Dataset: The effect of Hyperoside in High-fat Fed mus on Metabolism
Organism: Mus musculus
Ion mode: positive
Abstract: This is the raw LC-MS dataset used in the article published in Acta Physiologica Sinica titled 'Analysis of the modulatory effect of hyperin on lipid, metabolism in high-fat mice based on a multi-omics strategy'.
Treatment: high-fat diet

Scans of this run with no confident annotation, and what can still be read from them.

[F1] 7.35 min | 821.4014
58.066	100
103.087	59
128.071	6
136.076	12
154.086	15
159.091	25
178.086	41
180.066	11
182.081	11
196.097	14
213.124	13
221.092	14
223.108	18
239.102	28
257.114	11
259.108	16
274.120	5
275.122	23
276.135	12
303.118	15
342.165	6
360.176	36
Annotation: Low-mass fragments fit 159.091 C10H11N2+, 154.086 C8H12NO2+, 136.076 C8H10NO+, 128.071 C6H10NO2+, 103.087 C4H11N2O+. Often a marker: 159.091 (tryptophan immonium); isomers are possible.

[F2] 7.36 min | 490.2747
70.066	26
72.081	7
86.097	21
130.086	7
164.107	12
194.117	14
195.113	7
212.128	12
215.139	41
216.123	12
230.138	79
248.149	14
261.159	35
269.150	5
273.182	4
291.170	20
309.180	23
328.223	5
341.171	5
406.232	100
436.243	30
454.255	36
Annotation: C22H40N3O9+; most likely C22H39N3O9 as [M+H]+. No structure assigned. Class: Carboxylic acids and derivatives.
Annotated peaks: m/z 70.066 C4H8N+; m/z 72.081 C4H10N+; m/z 86.097 C5H12N+; m/z 130.086 C6H12NO2+; m/z 164.107 C10H14NO+; m/z 194.117 C11H16NO2+; m/z 195.113 C10H15N2O2+; m/z 212.128 C11H18NO3+; m/z 215.139 C10H19N2O3+; m/z 216.123 C10H18NO4+; m/z 230.138 C11H20NO4+; m/z 248.149 C11H22NO5+; m/z 261.159 C15H21N2O2+; m/z 269.150 C13H21N2O4+; m/z 273.182 C13H25N2O4+; m/z 309.180 C16H25N2O4+; m/z 328.223 C16H30N3O4+; m/z 341.171 C16H25N2O6+; m/z 436.243 C22H34N3O6+ (3 H2O lost); m/z 454.255 C22H36N3O7+ (2 H2O lost)

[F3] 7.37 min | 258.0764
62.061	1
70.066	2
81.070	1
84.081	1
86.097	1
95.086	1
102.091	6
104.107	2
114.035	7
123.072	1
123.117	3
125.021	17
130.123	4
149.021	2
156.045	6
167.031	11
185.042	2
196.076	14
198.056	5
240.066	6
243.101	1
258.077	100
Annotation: Best ion formula, uncertain: C9H17NNaO4S+.
Chance of each structure for C9H17NO4S [M+Na]+: 2-(3-carboxypropylamino)-4-methylsulfanylbutanoic acid, CSCCC(NCCCC(=O)O)C(=O)O, p=0.06; 5-[[(1S)-1-carboxy-3-sulfanylpropyl]amino]pentanoic acid, O=C(O)CCCCNC(CCS)C(=O)O, p=0.05; something else, p=0.89
Annotated peaks: m/z 62.061 C2H8NO+; m/z 70.066 C4H8N+; m/z 81.070 C6H9+; m/z 84.081 C5H10N+; m/z 86.097 C5H12N+; m/z 102.091 C5H12NO+; m/z 104.107 C5H14NO+; m/z 123.117 C9H15+; m/z 125.021 C4H6NaO3+; m/z 130.123 C7H16NO+; m/z 156.045 C5H11NNaOS+; m/z 167.031 C6H8NaO4+ (C3H9NS lost); m/z 196.076 C8H15NNaOS+ (CH2O3 lost); m/z 198.056 C7H13NNaO2S+ (C2H4O2 lost); m/z 240.066 C9H15NNaO3S+ (H2O lost); m/z 258.077 C9H17NNaO4S+ precursor

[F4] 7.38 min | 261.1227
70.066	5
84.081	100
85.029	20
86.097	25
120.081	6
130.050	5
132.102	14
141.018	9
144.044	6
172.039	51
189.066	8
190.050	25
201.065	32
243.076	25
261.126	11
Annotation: C14H17N2O3+; most likely C14H16N2O3 as [M+H]+. No structure assigned.
Annotated peaks: m/z 70.066 C4H8N+; m/z 84.081 C5H10N+; m/z 85.029 C4H5O2+; m/z 86.097 C5H12N+; m/z 120.081 C8H10N+; m/z 130.050 C5H8NO3+; m/z 144.044 C9H6NO+; m/z 172.039 C10H6NO2+ (C4H11NO lost); m/z 189.066 C10H9N2O2+ (C4H8O lost); m/z 190.050 C10H8NO3+ (C4H9N lost); m/z 201.065 C11H9N2O2+ (C3H8O lost); m/z 261.126 C14H17N2O3+ precursor

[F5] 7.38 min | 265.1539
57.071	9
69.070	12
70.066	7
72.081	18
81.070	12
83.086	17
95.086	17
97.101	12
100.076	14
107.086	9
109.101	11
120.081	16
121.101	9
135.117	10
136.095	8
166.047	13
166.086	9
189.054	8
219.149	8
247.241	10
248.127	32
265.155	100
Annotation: C14H21N2O3+; most likely C14H20N2O3 as [M+H]+. No structure assigned.
Annotated peaks: m/z 57.071 C4H9+; m/z 69.070 C5H9+; m/z 70.066 C4H8N+; m/z 72.081 C4H10N+; m/z 81.070 C6H9+; m/z 83.086 C6H11+; m/z 95.086 C7H11+; m/z 97.101 C7H13+; m/z 100.076 C5H10NO+; m/z 107.086 C8H11+; m/z 109.101 C8H13+; m/z 120.081 C8H10N+; m/z 121.101 C9H13+; m/z 135.117 C10H15+; m/z 166.086 C9H12NO2+ (C5H9NO lost); m/z 219.149 C13H19N2O+ (CH2O2 lost); m/z 248.127 C14H18NO3+ (NH3 lost); m/z 265.155 C14H21N2O3+ precursor

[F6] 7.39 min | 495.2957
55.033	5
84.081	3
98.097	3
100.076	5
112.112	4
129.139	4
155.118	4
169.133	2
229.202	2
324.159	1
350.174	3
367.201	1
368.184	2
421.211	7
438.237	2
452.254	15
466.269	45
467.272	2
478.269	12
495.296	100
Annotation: C28H39N4O4+; most likely C28H38N4O4 as [M+H]+. No structure assigned. Class: Macrolactams.
Chance of each structure for C28H38N4O4 [M+H]+: O=C1CC2NCCCNCCCCN(CCCN1)C(=O)CCc1ccc(O)c(c1)Oc1ccc2cc1 (in silico), p=0.17; something else, p=0.83
Annotated peaks: m/z 84.081 C5H10N+; m/z 98.097 C6H12N+; m/z 100.076 C5H10NO+; m/z 112.112 C7H14N+; m/z 129.139 C7H17N2+; m/z 155.118 C8H15N2O+; m/z 169.133 C9H17N2O+; m/z 229.202 C11H25N4O+; m/z 421.211 C25H29N2O4+ (C3H10N2 lost); m/z 452.254 C26H34N3O4+ (C2H5N lost); m/z 466.269 C27H36N3O4+ (CH3N lost); m/z 478.269 C28H36N3O4+ (NH3 lost); m/z 495.296 C28H39N4O4+ precursor

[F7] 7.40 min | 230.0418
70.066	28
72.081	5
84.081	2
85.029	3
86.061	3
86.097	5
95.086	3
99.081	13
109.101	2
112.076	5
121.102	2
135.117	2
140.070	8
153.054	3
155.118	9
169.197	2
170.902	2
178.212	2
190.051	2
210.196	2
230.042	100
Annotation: Low-mass fragments fit 153.054 C8H9O3+, 85.029 C4H5O2+, 72.081 C4H10N+.

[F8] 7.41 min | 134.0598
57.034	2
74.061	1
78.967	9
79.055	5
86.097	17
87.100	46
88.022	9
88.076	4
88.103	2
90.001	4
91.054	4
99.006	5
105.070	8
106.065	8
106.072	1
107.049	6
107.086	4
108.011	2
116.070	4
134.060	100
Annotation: C8H8NO+; most likely C8H7NO as [M+H]+. No structure assigned.

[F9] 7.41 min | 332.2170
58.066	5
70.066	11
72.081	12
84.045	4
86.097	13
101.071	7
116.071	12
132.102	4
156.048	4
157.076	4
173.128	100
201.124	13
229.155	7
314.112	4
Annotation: C15H30N3O5+; most likely C15H29N3O5 as [M+H]+. No structure assigned.
Chance of each structure for C15H29N3O5 [M+H]+: Thr-Val-Leu, CC(C)CC(NC(=O)C(NC(=O)C(N)C(C)O)C(C)C)C(=O)O, p=0.21; Thr-Val-Ile, CCC(C)C(NC(=O)C(NC(=O)C(N)C(C)O)C(C)C)C(=O)O, p=0.09; something else, p=0.70
Annotated peaks: m/z 58.066 C3H8N+; m/z 70.066 C4H8N+; m/z 72.081 C4H10N+; m/z 86.097 C5H12N+; m/z 101.071 C4H9N2O+; m/z 116.071 C5H10NO2+; m/z 132.102 C6H14NO2+; m/z 157.076 C10H9N2+; m/z 173.128 C8H17N2O2+; m/z 201.124 C9H17N2O3+; m/z 229.155 C11H21N2O3+

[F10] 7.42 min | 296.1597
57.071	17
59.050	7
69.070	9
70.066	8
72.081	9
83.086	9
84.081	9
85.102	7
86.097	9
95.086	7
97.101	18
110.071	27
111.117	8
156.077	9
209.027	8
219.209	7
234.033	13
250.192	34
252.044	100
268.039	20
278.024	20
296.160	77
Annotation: Low-mass fragments fit 156.077 C6H10N3O2+, 111.117 C8H15+, 110.071 C5H8N3+, 97.101 C7H13+, 95.086 C7H11+, 86.097 C5H12N+, 85.102 C6H13+, 84.081 C5H10N+, 83.086 C6H11+, 72.081 C4H10N+, 70.066 C4H8N+, 69.070 C5H9+. Often a marker: 110.071 (histidine immonium); isomers are possible.

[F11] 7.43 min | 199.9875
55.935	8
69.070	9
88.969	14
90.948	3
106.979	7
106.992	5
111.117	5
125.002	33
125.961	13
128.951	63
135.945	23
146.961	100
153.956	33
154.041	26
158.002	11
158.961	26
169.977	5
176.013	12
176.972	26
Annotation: Likely iron adduct ion: FeC5H8N2O3+.

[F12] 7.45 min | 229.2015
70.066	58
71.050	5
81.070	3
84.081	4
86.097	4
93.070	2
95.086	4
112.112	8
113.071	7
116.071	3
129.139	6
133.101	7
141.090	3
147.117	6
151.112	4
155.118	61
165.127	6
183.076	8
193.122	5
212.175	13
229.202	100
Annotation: Best ion formula, uncertain: C11H25N4O+. The call may need more than this one scan.
Chance of each structure for C11H24N4O [M+H]+: NCCCNCCCCN1CCCNC1=O (in silico), p=0.11; something else, p=0.89
Annotated peaks: m/z 70.066 C4H8N+; m/z 71.050 C4H7O+; m/z 81.070 C6H9+; m/z 84.081 C5H10N+; m/z 86.097 C5H12N+; m/z 95.086 C7H11+; m/z 112.112 C7H14N+; m/z 113.071 C5H9N2O+; m/z 129.139 C7H17N2+; m/z 155.118 C8H15N2O+ (C3H10N2 lost); m/z 165.127 C9H15N3+•; m/z 212.175 C11H22N3O+ (NH3 lost); m/z 229.202 C11H25N4O+ precursor

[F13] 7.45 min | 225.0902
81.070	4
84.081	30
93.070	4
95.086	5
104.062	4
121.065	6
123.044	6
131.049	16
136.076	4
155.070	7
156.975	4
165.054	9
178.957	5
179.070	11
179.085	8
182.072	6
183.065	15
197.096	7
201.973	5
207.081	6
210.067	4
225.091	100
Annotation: Mass differences fit H2O to 207.081, CO to 197.096, CH2O2 to 179.085. Low-mass fragments fit 123.044 C7H7O2+, 121.065 C8H9O+, 95.086 C7H11+, 93.070 C7H9+, 84.081 C5H10N+, 81.070 C6H9+. Often a marker: 84.081 (lysine or pipecolate immonium); isomers are possible.

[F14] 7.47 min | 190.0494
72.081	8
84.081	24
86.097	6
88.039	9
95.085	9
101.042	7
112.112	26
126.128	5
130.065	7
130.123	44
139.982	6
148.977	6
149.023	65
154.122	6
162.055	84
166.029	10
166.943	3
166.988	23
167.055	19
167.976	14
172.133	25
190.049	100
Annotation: Ion formula C10H8NO3+; adduct and structure open.

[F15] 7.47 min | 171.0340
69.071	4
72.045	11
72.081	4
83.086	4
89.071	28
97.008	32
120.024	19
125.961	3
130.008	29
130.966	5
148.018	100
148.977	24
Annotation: No confident match or formula.

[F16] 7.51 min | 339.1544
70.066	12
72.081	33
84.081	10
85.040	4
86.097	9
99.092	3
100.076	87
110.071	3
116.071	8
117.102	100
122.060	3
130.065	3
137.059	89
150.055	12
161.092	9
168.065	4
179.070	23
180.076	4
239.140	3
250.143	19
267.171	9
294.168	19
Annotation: Best ion formula, uncertain: C16H23N2O6+.
Chance of each structure for C16H22N2O6 [M+H]+: COC(=O)c1cc(OC)c(OC)cc1NC(=O)CN1CCOCC1, p=0.07; CC(C)C(NC(=O)OC(C)(C)C)C(=O)Oc1ccc([N+](=O)[O-])cc1, p=0.04; something else, p=0.89
Annotated peaks: m/z 70.066 C4H8N+; m/z 72.081 C4H10N+; m/z 84.081 C5H10N+; m/z 85.040 C3H5N2O+; m/z 86.097 C5H12N+; m/z 100.076 C5H10NO+; m/z 116.071 C5H10NO2+; m/z 117.102 C5H13N2O+; m/z 137.059 C8H9O2+; m/z 150.055 C8H8NO2+; m/z 161.092 C6H13N2O3+; m/z 179.070 C10H11O3+; m/z 250.143 C14H20NO3+ (C2H3NO3 lost)

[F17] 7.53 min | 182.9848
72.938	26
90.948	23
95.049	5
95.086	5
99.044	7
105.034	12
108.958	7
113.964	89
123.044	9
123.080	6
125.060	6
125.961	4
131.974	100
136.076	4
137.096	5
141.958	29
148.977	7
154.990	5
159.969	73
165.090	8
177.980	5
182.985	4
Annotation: Unknown.

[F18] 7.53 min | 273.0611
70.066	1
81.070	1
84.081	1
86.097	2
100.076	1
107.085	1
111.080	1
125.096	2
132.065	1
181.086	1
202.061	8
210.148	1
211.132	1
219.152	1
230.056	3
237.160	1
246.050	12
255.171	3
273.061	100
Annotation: Best ion formula, uncertain: C12H9N4O4+.
Chance of each structure for C12H8N4O4 [M+H]+: 5-methyl-[1,3]benzodioxolo[5,6-g]pteridine-7,9-dione, Cn1c2nc(=O)[nH]c(=O)c-2nc2cc3c(cc21)OCO3, p=0.15; 8-methyl-2,4-dioxo-1H-benzo[g]pteridine-7-carboxylic acid, Cc1cc2nc3[nH]c(=O)[nH]c(=O)c3nc2cc1C(=O)O, p=0.06; 7-methyl-2,4-dioxo-1H-benzo[g]pteridine-8-carboxylic acid, Cc1cc2nc3c(=O)[nH]c(=O)[nH]c3nc2cc1C(=O)O, p=0.06; 10-methyl-2,4-dioxobenzo[g]pteridine-7-carboxylic acid, Cn1c2nc(=O)[nH]c(=O)c-2nc2cc(C(=O)O)ccc21, p=0.03; something else, p=0.70
Annotated peaks: m/z 202.061 C10H8N3O2+ (C2HNO2 lost); m/z 230.056 C11H8N3O3+ (HNCO lost); m/z 246.050 C11H8N3O4+ (HCN lost); m/z 273.061 C12H9N4O4+ precursor

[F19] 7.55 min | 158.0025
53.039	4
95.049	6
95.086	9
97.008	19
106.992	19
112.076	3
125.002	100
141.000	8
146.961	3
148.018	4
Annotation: No confident match or formula.

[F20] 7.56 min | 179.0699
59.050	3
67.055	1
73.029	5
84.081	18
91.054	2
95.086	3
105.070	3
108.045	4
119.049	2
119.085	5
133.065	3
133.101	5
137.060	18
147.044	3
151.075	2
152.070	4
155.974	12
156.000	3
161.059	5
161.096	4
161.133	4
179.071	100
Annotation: Mass differences fit H2O to 161.059, CH4O to 147.044, C2H2O to 137.060, C2H2O3 to 105.070. Low-mass fragments fit 151.075 C9H11O2+, 137.060 C8H9O2+, 119.085 C9H11+, 108.045 C6H6NO+, 105.070 C8H9+, 95.086 C7H11+, 91.054 C7H7+.

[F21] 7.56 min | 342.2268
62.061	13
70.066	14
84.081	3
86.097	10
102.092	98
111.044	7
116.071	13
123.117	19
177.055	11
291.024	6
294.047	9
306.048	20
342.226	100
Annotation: C18H32NO5+; most likely C18H31NO5 as [M+H]+. No structure assigned.
Chance of each structure for C18H31NO5 [M+H]+: CC=C(OC1CC(C)(C)N(CCOC(C)=O)C(C)(C)C1)C(=O)OC, p=0.14; COC(=O)C=C(C)OC1CC(C)(C)N(CCOC(C)=O)C(C)(C)C1, p=0.14; something else, p=0.72
Annotated peaks: m/z 62.061 C2H8NO+; m/z 70.066 C4H8N+; m/z 86.097 C5H12N+; m/z 102.092 C5H12NO+; m/z 111.044 C6H7O2+; m/z 116.071 C5H10NO2+; m/z 123.117 C9H15+; m/z 177.055 C10H9O3+; m/z 342.226 C18H32NO5+ precursor

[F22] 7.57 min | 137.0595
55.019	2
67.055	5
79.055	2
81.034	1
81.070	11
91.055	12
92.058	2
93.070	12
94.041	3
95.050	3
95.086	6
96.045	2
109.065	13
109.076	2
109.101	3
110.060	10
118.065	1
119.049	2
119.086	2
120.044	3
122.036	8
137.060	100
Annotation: C8H9O2+; most likely C8H8O2 as [M+H]+. No structure assigned.
Annotated peaks: m/z 55.019 C3H3O+ (C5H6O lost); m/z 67.055 C5H7+ (C3H2O2 lost); m/z 79.055 C6H7+ (C2H2O2 lost); m/z 81.034 C5H5O+ (C3H4O lost); m/z 81.070 C6H9+ (C2O2 lost); m/z 91.055 C7H7+ (CH2O2 lost); m/z 93.070 C7H9+ (CO2 lost); m/z 94.041 C6H6O+•; m/z 95.050 C6H7O+ (C2H2O lost); m/z 109.065 C7H9O+ (CO lost); m/z 119.049 C8H7O+ (H2O lost); m/z 122.036 C7H6O2+•; m/z 137.060 C8H9O2+ precursor
